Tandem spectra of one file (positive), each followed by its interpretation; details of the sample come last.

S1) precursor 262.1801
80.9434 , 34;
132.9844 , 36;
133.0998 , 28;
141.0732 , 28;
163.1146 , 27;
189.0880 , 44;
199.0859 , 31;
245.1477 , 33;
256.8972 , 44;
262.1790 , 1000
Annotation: The ion is C16H24NO2+. A better scan would help confirm this. Retention 13.4 min.

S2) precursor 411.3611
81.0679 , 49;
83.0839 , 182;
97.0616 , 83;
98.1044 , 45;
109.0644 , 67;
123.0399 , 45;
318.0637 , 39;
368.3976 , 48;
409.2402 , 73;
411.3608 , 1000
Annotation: Best ion formula, uncertain: C29H47O+. Another ion of the same compound would help confirm this. Retention 13.5 min.

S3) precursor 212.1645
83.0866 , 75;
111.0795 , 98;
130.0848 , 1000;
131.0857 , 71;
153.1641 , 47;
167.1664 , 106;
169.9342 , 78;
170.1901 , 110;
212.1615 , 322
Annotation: Peaks explained: 130.0848 C6H12NO2+, 111.0795 C7H11O+, 83.0866 C6H11+. Likely formula C12H21NO2 ([M+H]+, ion C12H22NO2+). Retention 13.5 min.
Chance of each structure for C12H21NO2 [M+H]+: 0.15 1-(cyclohexylamino)cyclopentane-1-carboxylic acid, O=C(O)C1(NC2CCCCC2)CCCC1 | 0.04 cyclohexyl piperidine-2-carboxylate, O=C(OC1CCCCC1)C1CCCCN1 | 0.04 cyclohexyl piperidine-1-carboxylate, O=C(OC1CCCCC1)N1CCCCC1 | 0.77 not listed

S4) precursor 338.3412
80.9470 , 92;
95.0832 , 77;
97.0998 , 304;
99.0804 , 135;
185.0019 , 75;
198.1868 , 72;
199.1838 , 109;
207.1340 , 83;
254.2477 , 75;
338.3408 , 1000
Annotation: Best ion formula, uncertain: C22H44NO+. Retention 13.4 min.

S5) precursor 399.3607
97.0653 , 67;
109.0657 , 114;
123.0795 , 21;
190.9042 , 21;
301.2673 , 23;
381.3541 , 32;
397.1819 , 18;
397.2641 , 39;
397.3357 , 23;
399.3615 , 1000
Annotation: Likely formula C28H46O ([M+H]+, ion C28H47O+). Retention 13.4 min.

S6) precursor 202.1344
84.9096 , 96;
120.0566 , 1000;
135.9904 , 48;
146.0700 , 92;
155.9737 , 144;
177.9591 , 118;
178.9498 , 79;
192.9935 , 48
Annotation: Formula candidates: C12H16N3+ (43% of fragment height). Retention 13.4 min.

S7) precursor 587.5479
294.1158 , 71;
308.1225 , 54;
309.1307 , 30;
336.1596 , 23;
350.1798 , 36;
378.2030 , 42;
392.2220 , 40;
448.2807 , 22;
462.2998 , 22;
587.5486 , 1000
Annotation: The ion is C36H72N2NaO2+. Another ion of the same compound would help confirm this. Retention 13.5 min.

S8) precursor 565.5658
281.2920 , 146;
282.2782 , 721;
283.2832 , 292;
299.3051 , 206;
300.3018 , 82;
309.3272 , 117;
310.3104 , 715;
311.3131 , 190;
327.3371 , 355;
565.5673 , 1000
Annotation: Fragment formulas: 327.3371 C20H43N2O+, 310.3104 C20H40NO+, 309.3272 C20H41N2+, 299.3051 C18H39N2O+, 282.2782 C18H36NO+. Tentatively N-[2-(hexadecanoylamino)ethyl]octadecanamide, CCCCCCCCCCCCCCCCCC(=O)NCCNC(=O)CCCCCCCCCCCCCCC or a related isomer (C36H72N2O2, [M+H]+). Retention 13.4 min.
Chance of each structure for C36H72N2O2 [M+H]+: 0.54 N-[2-(hexadecanoylamino)ethyl]octadecanamide, CCCCCCCCCCCCCCCCCC(=O)NCCNC(=O)CCCCCCCCCCCCCCC | 0.46 not listed

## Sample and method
Acquired on: maXis
Run type: pooled QC
Data set: CalTech murine model autism study
MassIVE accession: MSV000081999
